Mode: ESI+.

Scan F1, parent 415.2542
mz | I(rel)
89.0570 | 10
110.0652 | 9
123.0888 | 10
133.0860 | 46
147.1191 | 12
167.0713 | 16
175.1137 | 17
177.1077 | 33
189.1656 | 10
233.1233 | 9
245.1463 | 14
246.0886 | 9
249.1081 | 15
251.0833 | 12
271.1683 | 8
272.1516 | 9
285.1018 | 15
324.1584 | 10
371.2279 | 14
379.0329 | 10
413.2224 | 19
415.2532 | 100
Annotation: Composition C18H39O10+; not identified further. A better scan would help confirm this. Retention 2.6 min.

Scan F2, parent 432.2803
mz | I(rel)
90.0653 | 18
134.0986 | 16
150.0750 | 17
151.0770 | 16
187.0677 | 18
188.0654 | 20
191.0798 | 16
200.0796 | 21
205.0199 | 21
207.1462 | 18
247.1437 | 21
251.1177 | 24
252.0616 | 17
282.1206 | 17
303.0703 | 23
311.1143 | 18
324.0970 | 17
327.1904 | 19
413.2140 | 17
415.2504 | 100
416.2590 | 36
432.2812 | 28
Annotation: Best ion formula, uncertain: C22H39N3NaO4+. A better scan would help confirm this. Retention 2.6 min.

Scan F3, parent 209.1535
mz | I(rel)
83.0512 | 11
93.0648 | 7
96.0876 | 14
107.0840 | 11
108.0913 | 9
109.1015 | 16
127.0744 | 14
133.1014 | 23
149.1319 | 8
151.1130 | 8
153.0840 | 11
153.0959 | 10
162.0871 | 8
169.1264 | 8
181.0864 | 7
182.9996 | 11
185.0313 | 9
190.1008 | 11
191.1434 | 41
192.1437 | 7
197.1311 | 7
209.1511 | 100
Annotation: Mass differences fit H2O to 191.1434, C2H4O2 to 149.1319. Tentative formulas, best first: C13H21O2+ (score 0.83, explains 32%). Assuming C13H21O2+: assigned ions: 191.1434 C13H19O+, 149.1319 C11H17+, 133.1014 C10H13+, 127.0744 C7H11O2+, 109.1015 C8H13+. Retention 2.6 min.

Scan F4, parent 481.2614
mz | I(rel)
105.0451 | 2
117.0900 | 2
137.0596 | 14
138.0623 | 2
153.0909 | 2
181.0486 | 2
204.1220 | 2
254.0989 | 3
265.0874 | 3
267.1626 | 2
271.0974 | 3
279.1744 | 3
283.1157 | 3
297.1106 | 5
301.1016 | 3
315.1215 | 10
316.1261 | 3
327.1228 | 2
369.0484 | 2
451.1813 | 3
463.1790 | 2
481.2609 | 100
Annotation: Composition C20H42NaO11+; not identified further. This ion alone may not settle the call. Retention 2.6 min.

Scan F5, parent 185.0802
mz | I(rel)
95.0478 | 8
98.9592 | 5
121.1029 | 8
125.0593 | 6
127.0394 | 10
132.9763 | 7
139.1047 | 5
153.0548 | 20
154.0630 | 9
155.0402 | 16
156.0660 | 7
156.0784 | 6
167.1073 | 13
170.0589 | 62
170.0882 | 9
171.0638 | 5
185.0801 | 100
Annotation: Composition C9H13O4+; not identified further. A better scan would help confirm this. Retention 2.6 min.

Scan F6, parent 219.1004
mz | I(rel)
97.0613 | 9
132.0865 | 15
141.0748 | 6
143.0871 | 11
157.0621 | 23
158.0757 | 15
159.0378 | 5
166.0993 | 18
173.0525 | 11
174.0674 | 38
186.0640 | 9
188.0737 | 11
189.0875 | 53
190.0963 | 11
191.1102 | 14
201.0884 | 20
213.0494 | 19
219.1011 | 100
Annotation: Composition C13H15O3+; not identified further. A better scan would help confirm this. Retention 2.6 min.

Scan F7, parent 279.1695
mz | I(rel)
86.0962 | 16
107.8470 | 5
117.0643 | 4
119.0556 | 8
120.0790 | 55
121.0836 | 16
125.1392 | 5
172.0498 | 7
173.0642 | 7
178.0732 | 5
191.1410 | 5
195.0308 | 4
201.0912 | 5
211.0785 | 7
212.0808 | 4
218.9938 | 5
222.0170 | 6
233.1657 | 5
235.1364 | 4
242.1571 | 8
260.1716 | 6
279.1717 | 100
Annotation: [M+H]+ of C15H22N2O3; a weak lead is H-Phe-Leu-OH, CC(C)CC(NC(=O)C(N)Cc1ccccc1)C(=O)O or something close to it. Retention 2.6 min.
Fragment ions: 86.0962 = C5H12N+; 117.0643 = C4H9N2O2+; 201.0912 = C13H13O2+ loss of C2H10N2O; 233.1657 = C14H21N2O+ loss of CH2O2; 279.1717 = precursor

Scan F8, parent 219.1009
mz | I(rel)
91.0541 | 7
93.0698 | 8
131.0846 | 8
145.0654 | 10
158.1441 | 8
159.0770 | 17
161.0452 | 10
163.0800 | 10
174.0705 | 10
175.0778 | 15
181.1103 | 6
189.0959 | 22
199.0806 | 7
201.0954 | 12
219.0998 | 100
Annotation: Best ion formula, uncertain: C13H15O3+. Retention 2.6 min.

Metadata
Species: Homo sapiens
Acquired on: maXis
Preparation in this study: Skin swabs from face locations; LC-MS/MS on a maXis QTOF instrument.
Material: facial skin swab
Time: day 1, 8 hours after first use
Treatment: Colgate facial cleanser
Title: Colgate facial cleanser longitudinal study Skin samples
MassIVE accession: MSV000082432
